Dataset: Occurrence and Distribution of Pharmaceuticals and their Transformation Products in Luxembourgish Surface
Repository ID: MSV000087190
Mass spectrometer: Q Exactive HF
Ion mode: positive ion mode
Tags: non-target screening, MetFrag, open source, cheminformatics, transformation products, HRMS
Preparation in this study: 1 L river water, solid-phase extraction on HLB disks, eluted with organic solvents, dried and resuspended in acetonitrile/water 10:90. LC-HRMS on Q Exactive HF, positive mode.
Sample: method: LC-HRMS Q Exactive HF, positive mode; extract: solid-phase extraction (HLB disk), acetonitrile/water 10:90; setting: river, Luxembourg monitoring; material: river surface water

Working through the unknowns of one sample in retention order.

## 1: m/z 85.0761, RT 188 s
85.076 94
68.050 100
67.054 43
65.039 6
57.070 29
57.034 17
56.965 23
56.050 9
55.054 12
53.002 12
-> Losses from the precursor: NH3 to 68.050. Likely formula C4H8N2 ([M+H]+, ion C4H9N2+).

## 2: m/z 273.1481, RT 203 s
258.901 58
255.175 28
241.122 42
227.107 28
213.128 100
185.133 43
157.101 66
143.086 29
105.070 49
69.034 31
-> Losses from the precursor: CH4O to 241.122, C2H6O to 227.107, C2H4O2 to 213.128. Ion formula probably C17H21O3+.

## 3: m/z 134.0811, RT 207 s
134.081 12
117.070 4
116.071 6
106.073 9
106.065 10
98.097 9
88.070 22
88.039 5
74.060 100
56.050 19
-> Losses from the precursor: C2H4O2 to 74.060. Fragments with one fitting formula: 116.071 C5H10NO2+, 74.060 C3H8NO+, 56.050 C3H6N+. Tentative formulas, best first: C5H12NO3+ (47% of fragment height).

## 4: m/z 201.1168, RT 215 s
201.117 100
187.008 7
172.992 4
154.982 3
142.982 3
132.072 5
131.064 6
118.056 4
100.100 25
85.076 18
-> Fragments with one fitting formula: 85.076 C4H9N2+. Tentative formulas, best first: C8H17N4S+ (49% of fragment height).

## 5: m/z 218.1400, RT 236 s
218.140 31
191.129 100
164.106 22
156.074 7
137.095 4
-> Losses from the precursor: HCN to 191.129. Likely formula C11H15N5 ([M+H]+, ion C11H16N5+).

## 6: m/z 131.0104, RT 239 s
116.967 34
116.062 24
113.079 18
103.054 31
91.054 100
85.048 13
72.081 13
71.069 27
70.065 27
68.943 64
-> Unknown.

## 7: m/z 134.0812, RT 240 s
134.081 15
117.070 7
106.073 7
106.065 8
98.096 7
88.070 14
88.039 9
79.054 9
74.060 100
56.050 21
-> Losses from the precursor: C2H4O2 to 74.060. Fragments with one fitting formula: 88.039 C3H6NO2+, 74.060 C3H8NO+, 56.050 C3H6N+. Tentative formulas, best first: C5H12NO3+ (48% of fragment height).

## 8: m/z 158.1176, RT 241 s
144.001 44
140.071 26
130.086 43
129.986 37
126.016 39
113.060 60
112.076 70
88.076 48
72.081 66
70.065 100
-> Losses from the precursor: C2H4 to 130.086, C2H7N to 113.060, C2H6O to 112.076. Likely formula C8H15NO2 ([M+H]+, ion C8H16NO2+).

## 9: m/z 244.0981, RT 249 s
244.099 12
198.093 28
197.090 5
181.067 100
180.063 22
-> Losses from the precursor: CH2O2 to 198.093. [M+H]+ of C8H13F3N2O3; best candidate, uncertain: N(6)-trifluoroacetyl-lysine, NC(CCCCNC(=O)C(F)(F)F)C(=O)O. Class: Carboxylic acids and derivatives. What was isolated is the M+1 isotope of that ion.

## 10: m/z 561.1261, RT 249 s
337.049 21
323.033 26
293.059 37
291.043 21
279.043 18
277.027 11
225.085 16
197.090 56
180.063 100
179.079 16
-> Not annotated.

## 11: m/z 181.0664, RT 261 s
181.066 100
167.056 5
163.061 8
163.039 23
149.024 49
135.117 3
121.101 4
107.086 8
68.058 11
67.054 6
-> Fragments with one fitting formula: 121.101 C9H13+, 107.086 C8H11+, 67.054 C5H7+.

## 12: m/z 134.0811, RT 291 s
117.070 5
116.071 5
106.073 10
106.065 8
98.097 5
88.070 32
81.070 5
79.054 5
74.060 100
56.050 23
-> Losses from the precursor: C2H4O2 to 74.060. Fragments with one fitting formula: 116.071 C5H10NO2+, 74.060 C3H8NO+, 56.050 C3H6N+.

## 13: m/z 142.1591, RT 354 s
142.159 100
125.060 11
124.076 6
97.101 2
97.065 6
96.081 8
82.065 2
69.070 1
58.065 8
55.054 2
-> Losses from the precursor: C2H7N to 97.101. Ion formula probably C9H20N+.

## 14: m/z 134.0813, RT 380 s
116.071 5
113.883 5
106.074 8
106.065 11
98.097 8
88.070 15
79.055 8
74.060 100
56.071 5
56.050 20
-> Losses from the precursor: C2H4O2 to 74.060. Fragments with one fitting formula: 116.071 C5H10NO2+, 74.060 C3H8NO+, 56.050 C3H6N+. Tentative formulas, best first: C5H12NO3+ (41% of fragment height). If right, neutral C5H11NO3, [M+H]+.

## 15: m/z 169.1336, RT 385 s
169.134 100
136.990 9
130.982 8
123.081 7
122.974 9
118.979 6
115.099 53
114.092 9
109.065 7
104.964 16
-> Likely formula C9H16N2O ([M+H]+, ion C9H17N2O+).
